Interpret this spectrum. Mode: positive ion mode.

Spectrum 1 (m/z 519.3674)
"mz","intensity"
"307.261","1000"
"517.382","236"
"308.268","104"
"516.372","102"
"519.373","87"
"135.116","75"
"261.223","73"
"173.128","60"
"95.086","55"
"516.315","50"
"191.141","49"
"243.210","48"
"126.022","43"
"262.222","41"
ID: Best ion formula, uncertain: C31H51O6+. (p = 0.53). Retention 11.5 min.
Assigned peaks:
307.261 = C20H35O2+
243.210 = C18H27+
135.116 = C10H15+
95.086 = C7H11+

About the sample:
Species: Mus musculus
Mass spectrometer: maXis
Study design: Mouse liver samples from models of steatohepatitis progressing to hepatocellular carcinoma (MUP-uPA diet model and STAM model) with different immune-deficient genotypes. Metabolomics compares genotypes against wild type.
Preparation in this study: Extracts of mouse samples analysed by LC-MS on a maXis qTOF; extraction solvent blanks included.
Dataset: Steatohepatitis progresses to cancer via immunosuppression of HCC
Keywords: HCC, NAFLD, NASH
